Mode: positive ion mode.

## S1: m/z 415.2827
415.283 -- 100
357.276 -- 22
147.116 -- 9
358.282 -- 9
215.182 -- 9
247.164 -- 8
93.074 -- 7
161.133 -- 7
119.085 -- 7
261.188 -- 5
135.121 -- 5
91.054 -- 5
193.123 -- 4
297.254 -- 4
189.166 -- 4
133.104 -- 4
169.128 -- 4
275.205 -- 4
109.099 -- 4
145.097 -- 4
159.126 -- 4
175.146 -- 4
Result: [M+Na]+ of C24H40O4; a weak lead is ChenoDeoxyCholic acid, CC(CCC(=O)O)C1CCC2C3C(O)CC4CC(O)CCC4(C)C3CCC12C or something close to it. tR 363 s.

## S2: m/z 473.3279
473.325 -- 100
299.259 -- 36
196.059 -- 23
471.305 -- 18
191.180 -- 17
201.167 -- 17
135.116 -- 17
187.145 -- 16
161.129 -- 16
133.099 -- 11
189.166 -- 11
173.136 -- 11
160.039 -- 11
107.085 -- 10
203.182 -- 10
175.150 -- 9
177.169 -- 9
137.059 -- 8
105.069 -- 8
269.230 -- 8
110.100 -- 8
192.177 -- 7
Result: Ion formula probably C29H45O5+. tR 378 s.

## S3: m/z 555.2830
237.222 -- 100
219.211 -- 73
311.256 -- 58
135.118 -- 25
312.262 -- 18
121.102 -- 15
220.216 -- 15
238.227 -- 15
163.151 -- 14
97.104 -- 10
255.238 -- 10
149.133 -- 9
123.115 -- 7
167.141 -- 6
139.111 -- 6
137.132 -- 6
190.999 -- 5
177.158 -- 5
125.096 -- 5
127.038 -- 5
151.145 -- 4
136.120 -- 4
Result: Low-mass fragments fit 149.133 C11H17+, 135.118 C10H15+, 121.102 C9H13+. tR 356 s.

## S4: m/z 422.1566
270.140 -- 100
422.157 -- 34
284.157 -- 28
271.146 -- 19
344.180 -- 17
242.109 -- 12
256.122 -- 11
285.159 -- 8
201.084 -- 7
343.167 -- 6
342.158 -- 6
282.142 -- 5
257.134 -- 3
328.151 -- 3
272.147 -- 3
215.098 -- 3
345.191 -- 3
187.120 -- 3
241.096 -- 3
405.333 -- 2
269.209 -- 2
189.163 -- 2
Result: Assigned ions: 284.157 C17H19FN3+, 270.140 C16H17FN3+, 242.109 C14H13FN3+. [M+H]+ of C20H24FN3O4S; a weak lead is CC(C)c1nc(N(C)S(C)(=O)=O)nc(-c2ccc(F)cc2)c1C=CC1OCCO1 or something close to it. tR 357 s.

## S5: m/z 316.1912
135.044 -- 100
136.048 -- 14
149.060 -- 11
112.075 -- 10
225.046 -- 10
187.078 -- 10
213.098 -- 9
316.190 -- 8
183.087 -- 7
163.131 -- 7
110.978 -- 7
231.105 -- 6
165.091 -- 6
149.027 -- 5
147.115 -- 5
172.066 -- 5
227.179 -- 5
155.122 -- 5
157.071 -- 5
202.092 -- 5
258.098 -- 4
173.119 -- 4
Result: C19H26NO3+; most likely C19H25NO3 as [M+H]+. No structure assigned. tR 384 s.

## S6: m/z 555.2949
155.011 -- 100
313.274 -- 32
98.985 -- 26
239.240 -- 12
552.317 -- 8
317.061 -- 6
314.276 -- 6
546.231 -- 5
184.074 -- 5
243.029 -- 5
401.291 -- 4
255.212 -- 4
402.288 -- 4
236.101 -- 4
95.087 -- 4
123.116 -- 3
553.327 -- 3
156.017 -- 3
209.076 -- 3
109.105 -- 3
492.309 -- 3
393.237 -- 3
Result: Probably LPI 16:0, C25H49O12P, as [M+H-H2O]+. A better scan would help confirm this. tR 385 s.

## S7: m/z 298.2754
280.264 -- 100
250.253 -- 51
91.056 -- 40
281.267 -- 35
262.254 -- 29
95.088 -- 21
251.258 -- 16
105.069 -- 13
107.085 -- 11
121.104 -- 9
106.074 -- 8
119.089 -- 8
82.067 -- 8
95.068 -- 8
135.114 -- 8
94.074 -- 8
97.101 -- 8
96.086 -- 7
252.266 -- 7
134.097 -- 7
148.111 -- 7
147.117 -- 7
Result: Mass differences fit H2O to 280.264, 2 H2O to 262.254. Tentatively the lipid SPB 18:2;O2 (C18H35NO2, [M+H]+). A better scan would help confirm this. tR 356 s.

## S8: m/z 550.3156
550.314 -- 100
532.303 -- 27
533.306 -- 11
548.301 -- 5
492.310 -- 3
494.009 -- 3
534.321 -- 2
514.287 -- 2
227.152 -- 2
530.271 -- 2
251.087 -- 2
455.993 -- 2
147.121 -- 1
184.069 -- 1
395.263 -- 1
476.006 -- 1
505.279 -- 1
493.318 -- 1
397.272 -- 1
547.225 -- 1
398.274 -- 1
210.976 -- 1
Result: Mass differences fit H2O to 532.303. Peaks explained: 532.303 C31H43NNaO5+, 397.272 C24H38NaO3+, 251.087 C20H11+. Ion formula probably C31H45NNaO6+. tR 386 s.

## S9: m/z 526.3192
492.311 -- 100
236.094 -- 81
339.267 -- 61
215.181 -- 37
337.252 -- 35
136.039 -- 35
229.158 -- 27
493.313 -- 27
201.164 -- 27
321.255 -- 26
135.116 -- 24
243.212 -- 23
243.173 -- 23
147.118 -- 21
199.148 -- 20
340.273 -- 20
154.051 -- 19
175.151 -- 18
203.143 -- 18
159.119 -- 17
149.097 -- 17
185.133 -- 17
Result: Low-mass fragments fit 135.116 C10H15+. tR 388 s.

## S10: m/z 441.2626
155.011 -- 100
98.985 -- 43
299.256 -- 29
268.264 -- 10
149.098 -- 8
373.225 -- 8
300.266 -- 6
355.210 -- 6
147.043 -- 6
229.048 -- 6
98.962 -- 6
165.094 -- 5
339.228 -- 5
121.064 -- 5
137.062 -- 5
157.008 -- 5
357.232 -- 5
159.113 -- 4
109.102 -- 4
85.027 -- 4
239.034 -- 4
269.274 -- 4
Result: Ion formula probably C20H42O8P+. Likely class: Glycerophospholipids. tR 371 s.
Chance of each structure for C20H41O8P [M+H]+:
  0.19 CCCCCCCCCCCCCC(=O)OCC(O)COP(=O)(O)OCC(C)O
  0.11 CCCCCCCCCCCCCCCC(=O)OC(COCO)COP(=O)(O)O
  0.11 [(2R)-2-hydroperoxy-3-phosphonooxypropyl] heptadecanoate, CCCCCCCCCCCCCCCCC(=O)OCC(COP(=O)(O)O)OO
  0.59 none of these

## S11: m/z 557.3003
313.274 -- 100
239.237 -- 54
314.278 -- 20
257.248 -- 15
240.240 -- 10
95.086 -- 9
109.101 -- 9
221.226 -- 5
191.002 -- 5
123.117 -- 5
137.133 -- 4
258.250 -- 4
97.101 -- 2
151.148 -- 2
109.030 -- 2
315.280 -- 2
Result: Tentatively the lipid SQMG 16:0 (C25H48O11S, [M+H]+). tR 400 s.

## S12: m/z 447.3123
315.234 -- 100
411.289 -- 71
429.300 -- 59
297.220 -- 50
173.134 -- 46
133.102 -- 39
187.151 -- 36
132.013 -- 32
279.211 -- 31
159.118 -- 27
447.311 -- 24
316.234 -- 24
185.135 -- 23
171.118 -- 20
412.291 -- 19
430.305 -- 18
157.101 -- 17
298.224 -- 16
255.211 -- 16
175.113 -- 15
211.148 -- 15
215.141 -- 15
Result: Mass differences fit H2O to 429.300, 2 H2O to 411.289. Ion formula probably C27H43O5+. Another ion of the same compound would help confirm this. tR 365 s.

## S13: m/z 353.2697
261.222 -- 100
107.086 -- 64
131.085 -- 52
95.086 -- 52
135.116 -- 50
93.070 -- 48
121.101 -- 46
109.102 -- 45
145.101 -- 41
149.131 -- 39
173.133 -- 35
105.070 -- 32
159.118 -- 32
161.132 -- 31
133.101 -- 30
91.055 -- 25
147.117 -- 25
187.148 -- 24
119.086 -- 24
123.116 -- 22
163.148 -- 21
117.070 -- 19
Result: Probably MG 18:3, C21H36O4, as [M+H]+. tR 393 s.

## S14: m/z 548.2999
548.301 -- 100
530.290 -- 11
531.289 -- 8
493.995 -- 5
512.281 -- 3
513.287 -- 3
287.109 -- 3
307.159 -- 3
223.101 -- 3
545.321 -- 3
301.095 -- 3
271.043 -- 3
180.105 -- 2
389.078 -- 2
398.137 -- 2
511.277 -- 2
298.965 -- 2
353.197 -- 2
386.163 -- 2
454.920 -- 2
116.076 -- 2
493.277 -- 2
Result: Mass differences fit H2O to 530.290. Ion formula probably C33H42NO6+. A better scan would help confirm this. tR 350 s.

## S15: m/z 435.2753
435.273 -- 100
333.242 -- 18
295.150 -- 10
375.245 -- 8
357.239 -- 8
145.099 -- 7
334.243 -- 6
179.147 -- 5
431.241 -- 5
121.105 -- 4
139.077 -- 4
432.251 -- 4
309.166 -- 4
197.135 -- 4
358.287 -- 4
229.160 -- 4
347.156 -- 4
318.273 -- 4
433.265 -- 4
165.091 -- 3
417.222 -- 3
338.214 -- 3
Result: Main product ions: 333.242 C21H33O3+, 165.091 C10H13O2+. Ion formula probably C25H39O6+. tR 363 s.

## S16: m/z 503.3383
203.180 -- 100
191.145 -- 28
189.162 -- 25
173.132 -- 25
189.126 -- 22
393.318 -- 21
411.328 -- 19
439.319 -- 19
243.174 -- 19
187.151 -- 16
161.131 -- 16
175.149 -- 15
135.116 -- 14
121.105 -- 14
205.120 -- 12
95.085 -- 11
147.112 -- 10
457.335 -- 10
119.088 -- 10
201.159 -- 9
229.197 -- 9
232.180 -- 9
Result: Mass differences fit CH2O2 + H2O to 439.319. Ion formula probably C30H47O6+. A better scan would help confirm this. tR 344 s.
Chance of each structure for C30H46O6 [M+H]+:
  0.19 Medicagenic acid, CC1(C)CCC2(C(=O)O)CCC3(C)C(=CCC4C5(C)CC(O)C(O)C(C)(C(=O)O)C5CCC43C)C2C1
  0.06 3,4-Secocucurbita-4,24-diene-3,26,29-trioic acid, CC(=CCCC(C)C1CCC2(C)C3CCC(=C(C)C(=O)O)C(CCC(=O)O)C3(C)CCC12C)C(=O)O
  0.75 none of these

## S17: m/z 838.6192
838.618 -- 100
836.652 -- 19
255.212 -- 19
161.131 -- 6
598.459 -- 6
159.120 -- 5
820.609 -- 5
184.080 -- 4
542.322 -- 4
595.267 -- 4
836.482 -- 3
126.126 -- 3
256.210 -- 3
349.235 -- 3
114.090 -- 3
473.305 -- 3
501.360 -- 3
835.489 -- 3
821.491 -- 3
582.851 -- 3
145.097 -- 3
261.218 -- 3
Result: Mass differences fit H2O to 820.609. Low-mass fragments fit 145.097 C6H13N2O2+. tR 398 s.

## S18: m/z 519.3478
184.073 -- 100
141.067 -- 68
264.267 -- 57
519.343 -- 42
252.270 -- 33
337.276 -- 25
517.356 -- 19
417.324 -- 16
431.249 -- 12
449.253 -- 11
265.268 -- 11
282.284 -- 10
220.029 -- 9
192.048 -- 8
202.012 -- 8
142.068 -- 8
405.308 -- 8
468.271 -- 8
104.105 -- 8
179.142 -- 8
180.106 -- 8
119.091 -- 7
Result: No annotation. tR 362 s.

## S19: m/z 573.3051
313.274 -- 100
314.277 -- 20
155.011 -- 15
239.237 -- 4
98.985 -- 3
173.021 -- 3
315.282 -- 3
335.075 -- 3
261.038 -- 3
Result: Probably LPI 16:0, C25H49O12P, as [M+H]+. tR 385 s.

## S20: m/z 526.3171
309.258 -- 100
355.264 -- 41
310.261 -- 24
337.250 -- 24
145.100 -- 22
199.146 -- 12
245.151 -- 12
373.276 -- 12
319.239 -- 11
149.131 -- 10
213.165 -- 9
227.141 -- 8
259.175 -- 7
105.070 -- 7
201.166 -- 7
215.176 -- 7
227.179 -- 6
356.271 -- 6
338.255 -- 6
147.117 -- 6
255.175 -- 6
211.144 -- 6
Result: Low-mass fragments fit 147.117 C11H15+, 105.070 C8H9+. tR 348 s.

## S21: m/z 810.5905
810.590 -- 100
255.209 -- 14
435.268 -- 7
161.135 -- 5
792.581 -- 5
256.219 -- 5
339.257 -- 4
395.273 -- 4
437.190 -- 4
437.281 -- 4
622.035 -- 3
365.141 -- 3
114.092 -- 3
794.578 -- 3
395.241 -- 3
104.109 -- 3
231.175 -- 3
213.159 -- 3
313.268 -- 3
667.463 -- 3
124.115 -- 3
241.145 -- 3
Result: Low-mass fragments fit 114.092 C6H12NO+. tR 370 s.

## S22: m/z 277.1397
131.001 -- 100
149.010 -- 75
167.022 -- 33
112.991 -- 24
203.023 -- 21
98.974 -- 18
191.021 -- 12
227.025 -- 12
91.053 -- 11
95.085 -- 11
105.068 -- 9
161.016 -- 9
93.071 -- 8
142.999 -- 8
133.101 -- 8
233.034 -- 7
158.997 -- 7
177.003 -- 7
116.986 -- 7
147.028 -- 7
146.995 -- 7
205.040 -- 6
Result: Probably not a sample metabolite as such: calcium adduct ion, CaC11H27NO2S+. tR 392 s.

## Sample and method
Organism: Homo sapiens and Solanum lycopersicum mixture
Instrument: maXis
Study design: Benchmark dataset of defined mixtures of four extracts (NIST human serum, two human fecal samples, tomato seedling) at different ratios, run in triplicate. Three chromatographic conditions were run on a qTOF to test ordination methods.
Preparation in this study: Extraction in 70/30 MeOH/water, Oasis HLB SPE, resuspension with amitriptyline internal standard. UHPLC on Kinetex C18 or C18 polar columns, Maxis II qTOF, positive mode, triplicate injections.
Extract: 70/30 methanol/water, SPE Oasis HLB
Serum percent: 0
Material: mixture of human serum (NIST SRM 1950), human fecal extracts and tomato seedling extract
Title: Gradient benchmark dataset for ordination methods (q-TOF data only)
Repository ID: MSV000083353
